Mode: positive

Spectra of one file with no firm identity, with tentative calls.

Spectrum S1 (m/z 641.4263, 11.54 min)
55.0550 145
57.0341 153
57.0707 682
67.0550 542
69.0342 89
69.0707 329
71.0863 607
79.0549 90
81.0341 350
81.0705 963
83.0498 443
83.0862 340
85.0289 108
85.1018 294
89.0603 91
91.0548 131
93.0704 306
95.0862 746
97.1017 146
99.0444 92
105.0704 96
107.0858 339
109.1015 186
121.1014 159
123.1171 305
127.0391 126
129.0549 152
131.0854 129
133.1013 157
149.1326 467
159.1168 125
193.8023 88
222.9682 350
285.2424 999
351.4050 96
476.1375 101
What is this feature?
By mass alone: 129.0549 C6H9O3+, 109.1015 C8H13+, 107.0858 C8H11+, 105.0704 C8H9+, 99.0444 C5H7O2+, 97.1017 C7H13+, 95.0862 C7H11+, 93.0704 C7H9+, 91.0548 C7H7+, 89.0603 C4H9O2+, 85.1018 C6H13+, 85.0289 C4H5O2+, 83.0862 C6H11+, 83.0498 C5H7O+, 81.0705 C6H9+, 81.0341 C5H5O+, 79.0549 C6H7+, 71.0863 C5H11+, 69.0707 C5H9+, 69.0342 C4H5O+, 67.0550 C5H7+, 57.0707 C4H9+, 57.0341 C3H5O+, 55.0550 C4H7+. No formula scored well. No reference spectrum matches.

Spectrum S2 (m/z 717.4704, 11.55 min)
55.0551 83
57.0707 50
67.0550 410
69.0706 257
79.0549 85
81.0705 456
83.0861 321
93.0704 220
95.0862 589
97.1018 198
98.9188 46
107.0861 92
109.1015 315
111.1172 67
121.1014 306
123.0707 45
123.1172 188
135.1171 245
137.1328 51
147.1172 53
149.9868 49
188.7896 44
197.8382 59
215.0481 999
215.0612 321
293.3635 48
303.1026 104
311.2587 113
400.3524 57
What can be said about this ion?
By mass alone: 147.1172 C11H15+, 137.1328 C10H17+, 111.1172 C8H15+, 109.1015 C8H13+, 107.0861 C8H11+, 97.1018 C7H13+, 95.0862 C7H11+, 93.0704 C7H9+, 83.0861 C6H11+, 81.0705 C6H9+, 79.0549 C6H7+, 69.0706 C5H9+, 67.0550 C5H7+, 57.0707 C4H9+. No formula scored well. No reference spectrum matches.

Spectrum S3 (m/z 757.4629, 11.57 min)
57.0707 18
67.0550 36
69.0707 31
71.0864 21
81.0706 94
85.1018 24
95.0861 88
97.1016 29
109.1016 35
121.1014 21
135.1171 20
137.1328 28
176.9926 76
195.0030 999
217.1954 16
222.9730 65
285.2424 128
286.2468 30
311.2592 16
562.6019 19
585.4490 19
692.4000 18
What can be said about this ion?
By mass alone: 95.0861 C7H11+, 81.0706 C6H9+. No formula scored well. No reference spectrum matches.

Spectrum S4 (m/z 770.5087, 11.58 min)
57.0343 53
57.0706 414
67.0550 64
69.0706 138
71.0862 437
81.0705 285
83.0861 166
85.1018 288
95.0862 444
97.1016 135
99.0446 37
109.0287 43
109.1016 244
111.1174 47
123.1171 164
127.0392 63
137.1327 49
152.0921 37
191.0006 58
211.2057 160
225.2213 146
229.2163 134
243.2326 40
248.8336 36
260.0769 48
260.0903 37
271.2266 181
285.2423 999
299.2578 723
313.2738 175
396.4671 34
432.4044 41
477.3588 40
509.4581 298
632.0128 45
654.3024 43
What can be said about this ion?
The ion is C38H76NO12S+. Class: Glycerolipids.
Annotated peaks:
509.4581: C32H61O4+
243.2326: C15H31O2+
137.1327: C10H17+
127.0392: C6H7O3+
111.1174: C8H15+
109.1016: C8H13+
109.0287: C6H5O2+
97.1016: C7H13+
95.0862: C7H11+
85.1018: C6H13+
83.0861: C6H11+
81.0705: C6H9+
71.0862: C5H11+
69.0706: C5H9+
67.0550: C5H7+
57.0706: C4H9+
57.0343: C3H5O+

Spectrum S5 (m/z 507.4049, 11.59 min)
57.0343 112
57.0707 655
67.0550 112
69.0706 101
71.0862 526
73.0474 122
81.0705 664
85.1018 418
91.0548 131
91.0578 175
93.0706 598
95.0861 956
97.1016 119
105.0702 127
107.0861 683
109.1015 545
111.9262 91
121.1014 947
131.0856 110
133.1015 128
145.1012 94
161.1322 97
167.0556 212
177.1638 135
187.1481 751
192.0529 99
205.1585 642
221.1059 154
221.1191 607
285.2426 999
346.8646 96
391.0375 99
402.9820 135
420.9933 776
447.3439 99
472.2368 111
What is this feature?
The ion is C31H55O5+. May be an in-source fragment.
Annotated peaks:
221.1191: C13H17O3+
177.1638: C13H21+
145.1012: C11H13+
133.1015: C10H13+
131.0856: C10H11+
109.1015: C8H13+
107.0861: C8H11+
105.0702: C8H9+
97.1016: C7H13+
95.0861: C7H11+
93.0706: C7H9+
91.0548: C7H7+
85.1018: C6H13+
81.0705: C6H9+
71.0862: C5H11+
69.0706: C5H9+
67.0550: C5H7+
57.0707: C4H9+
57.0343: C3H5O+

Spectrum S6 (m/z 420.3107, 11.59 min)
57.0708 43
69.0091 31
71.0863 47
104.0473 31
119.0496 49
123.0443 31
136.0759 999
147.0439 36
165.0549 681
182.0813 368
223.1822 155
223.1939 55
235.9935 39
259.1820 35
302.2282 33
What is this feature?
Likely Tyr-C16:0, CCCCCCCCCCCCCCCC(=O)NC(Cc1ccc(O)cc1)C(=O)O or a close isomer (C25H41NO4, [M+H]+). Class: Carboxylic acids and derivatives.
Annotated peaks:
182.0813: C9H12NO3+
165.0549: C9H9O3+
136.0759: C8H10NO+
119.0496: C8H7O+
71.0863: C5H11+
57.0708: C4H9+
Ranked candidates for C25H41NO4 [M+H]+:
Tyr-C16:0, CCCCCCCCCCCCCCCC(=O)NC(Cc1ccc(O)cc1)C(=O)O: 0.81
none of these: 0.19

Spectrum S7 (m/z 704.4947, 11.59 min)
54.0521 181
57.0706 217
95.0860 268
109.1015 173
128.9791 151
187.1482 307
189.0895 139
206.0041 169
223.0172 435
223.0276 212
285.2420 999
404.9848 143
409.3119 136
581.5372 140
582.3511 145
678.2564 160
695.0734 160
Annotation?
By mass alone: 109.1015 C8H13+, 95.0860 C7H11+, 57.0706 C4H9+. No formula scored well. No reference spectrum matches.

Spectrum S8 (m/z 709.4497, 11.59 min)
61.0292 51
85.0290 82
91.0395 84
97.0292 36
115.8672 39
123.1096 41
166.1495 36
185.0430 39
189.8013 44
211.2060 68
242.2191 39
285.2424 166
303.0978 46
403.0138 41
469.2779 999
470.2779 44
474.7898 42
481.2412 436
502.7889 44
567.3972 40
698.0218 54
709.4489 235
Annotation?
By mass alone: 91.0395 C3H7O3+, 85.0290 C4H5O2+, 61.0292 C2H5O2+. No formula scored well. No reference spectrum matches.

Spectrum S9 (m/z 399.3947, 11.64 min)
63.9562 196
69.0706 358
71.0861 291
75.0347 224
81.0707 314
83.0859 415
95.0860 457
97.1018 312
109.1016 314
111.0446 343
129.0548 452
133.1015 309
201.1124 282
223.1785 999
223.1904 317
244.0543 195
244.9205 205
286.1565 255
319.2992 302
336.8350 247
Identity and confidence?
By mass alone: 133.1015 C10H13+, 111.0446 C6H7O2+, 109.1016 C8H13+, 97.1018 C7H13+, 95.0860 C7H11+, 83.0859 C6H11+, 81.0707 C6H9+, 71.0861 C5H11+, 69.0706 C5H9+. No formula scored well. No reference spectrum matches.

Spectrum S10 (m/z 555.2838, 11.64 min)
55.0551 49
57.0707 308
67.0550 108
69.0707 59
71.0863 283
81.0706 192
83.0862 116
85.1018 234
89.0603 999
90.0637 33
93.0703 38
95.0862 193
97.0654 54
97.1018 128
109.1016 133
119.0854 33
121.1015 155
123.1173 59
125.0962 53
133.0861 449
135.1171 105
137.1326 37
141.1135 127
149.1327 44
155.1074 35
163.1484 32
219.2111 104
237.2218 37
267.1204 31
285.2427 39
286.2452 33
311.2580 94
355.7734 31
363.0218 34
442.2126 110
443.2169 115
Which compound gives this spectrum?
C25H47O11S+; most likely C25H46O11S as [M+H]+. No structure assigned. A better scan would help confirm this.
Annotated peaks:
219.2111: C16H27+
149.1327: C11H17+
133.0861: C6H13O3+
125.0962: C8H13O+
109.1016: C8H13+
97.1018: C7H13+
97.0654: C6H9O+
95.0862: C7H11+
89.0603: C4H9O2+
85.1018: C6H13+
83.0862: C6H11+
81.0706: C6H9+
71.0863: C5H11+
69.0707: C5H9+
67.0550: C5H7+
57.0707: C4H9+
55.0551: C4H7+

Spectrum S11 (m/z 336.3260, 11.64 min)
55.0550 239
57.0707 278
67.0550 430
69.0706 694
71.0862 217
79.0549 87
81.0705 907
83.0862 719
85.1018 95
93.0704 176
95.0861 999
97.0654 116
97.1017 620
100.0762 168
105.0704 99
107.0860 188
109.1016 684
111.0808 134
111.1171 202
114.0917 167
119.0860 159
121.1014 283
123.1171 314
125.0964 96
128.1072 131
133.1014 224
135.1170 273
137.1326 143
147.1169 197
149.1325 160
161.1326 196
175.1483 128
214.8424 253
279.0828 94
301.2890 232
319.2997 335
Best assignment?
A weak lead: FA 22:2 amide, C22H41NO, [M+H]+.
Annotated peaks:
175.1483: C13H19+
161.1326: C12H17+
149.1325: C11H17+
147.1169: C11H15+
137.1326: C10H17+
133.1014: C10H13+
128.1072: C7H14NO+
125.0964: C8H13O+
119.0860: C9H11+
114.0917: C6H12NO+
111.1171: C8H15+
111.0808: C7H11O+
109.1016: C8H13+
107.0860: C8H11+
105.0704: C8H9+
100.0762: C5H10NO+
97.1017: C7H13+
97.0654: C6H9O+
95.0861: C7H11+
93.0704: C7H9+
85.1018: C6H13+
83.0862: C6H11+
81.0705: C6H9+
79.0549: C6H7+
71.0862: C5H11+
69.0706: C5H9+
67.0550: C5H7+
57.0707: C4H9+
55.0550: C4H7+

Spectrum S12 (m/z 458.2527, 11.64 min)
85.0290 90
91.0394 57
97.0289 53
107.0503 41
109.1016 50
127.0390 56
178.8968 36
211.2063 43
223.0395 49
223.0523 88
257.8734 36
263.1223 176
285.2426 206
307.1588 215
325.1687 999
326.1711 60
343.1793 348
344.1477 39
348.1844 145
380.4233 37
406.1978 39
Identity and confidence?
By mass alone: 97.0289 C5H5O2+, 91.0394 C3H7O3+, 85.0290 C4H5O2+. No formula scored well. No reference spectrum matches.

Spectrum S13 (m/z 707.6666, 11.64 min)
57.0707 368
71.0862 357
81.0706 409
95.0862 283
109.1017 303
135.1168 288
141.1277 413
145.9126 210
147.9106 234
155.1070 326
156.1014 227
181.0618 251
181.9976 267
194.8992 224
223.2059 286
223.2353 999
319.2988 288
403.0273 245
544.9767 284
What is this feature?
By mass alone: 109.1017 C8H13+, 95.0862 C7H11+, 81.0706 C6H9+, 71.0862 C5H11+, 57.0707 C4H9+. No formula scored well. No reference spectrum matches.

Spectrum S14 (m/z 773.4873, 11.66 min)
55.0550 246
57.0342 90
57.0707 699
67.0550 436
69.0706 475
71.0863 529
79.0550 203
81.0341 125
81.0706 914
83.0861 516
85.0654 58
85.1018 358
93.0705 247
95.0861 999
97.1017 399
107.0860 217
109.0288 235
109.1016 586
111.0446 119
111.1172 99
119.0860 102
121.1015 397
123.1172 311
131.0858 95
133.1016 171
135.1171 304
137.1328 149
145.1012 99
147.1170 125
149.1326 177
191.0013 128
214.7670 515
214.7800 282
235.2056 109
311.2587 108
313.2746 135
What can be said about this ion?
By mass alone: 137.1328 C10H17+, 133.1016 C10H13+, 119.0860 C9H11+, 111.1172 C8H15+, 111.0446 C6H7O2+, 109.1016 C8H13+, 109.0288 C6H5O2+, 107.0860 C8H11+, 97.1017 C7H13+, 95.0861 C7H11+, 93.0705 C7H9+, 85.1018 C6H13+, 85.0654 C5H9O+, 83.0861 C6H11+, 81.0706 C6H9+, 81.0341 C5H5O+, 79.0550 C6H7+, 71.0863 C5H11+, 69.0706 C5H9+, 67.0550 C5H7+, 57.0342 C3H5O+. No formula scored well. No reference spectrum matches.

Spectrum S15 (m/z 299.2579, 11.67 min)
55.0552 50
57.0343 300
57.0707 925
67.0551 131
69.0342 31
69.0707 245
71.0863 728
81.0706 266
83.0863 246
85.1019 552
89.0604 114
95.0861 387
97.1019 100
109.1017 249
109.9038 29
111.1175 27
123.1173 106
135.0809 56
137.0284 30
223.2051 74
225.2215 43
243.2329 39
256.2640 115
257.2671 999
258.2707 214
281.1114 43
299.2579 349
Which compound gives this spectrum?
The ion is C18H35O3+. Class: Glycerolipids.
Annotated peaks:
299.2579: C18H35O3+ precursor
135.0809: C9H11O+
109.1017: C8H13+
97.1019: C7H13+
95.0861: C7H11+
85.1019: C6H13+
83.0863: C6H11+
81.0706: C6H9+
71.0863: C5H11+
69.0707: C5H9+
67.0551: C5H7+
57.0707: C4H9+
57.0343: C3H5O+
55.0552: C4H7+

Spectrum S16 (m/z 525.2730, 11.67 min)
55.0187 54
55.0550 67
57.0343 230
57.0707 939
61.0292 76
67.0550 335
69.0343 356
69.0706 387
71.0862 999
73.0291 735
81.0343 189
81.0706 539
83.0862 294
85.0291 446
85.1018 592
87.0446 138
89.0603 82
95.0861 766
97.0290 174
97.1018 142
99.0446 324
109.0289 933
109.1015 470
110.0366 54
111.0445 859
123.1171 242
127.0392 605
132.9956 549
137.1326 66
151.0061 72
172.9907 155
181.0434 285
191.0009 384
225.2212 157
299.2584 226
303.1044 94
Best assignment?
By mass alone: 111.0445 C6H7O2+, 109.1015 C8H13+, 109.0289 C6H5O2+, 99.0446 C5H7O2+, 97.1018 C7H13+, 97.0290 C5H5O2+, 95.0861 C7H11+, 89.0603 C4H9O2+, 87.0446 C4H7O2+, 85.1018 C6H13+, 85.0291 C4H5O2+, 83.0862 C6H11+, 81.0706 C6H9+, 81.0343 C5H5O+, 73.0291 C3H5O2+, 71.0862 C5H11+, 69.0706 C5H9+, 69.0343 C4H5O+, 67.0550 C5H7+, 61.0292 C2H5O2+, 57.0707 C4H9+, 55.0550 C4H7+. No formula scored well. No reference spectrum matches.
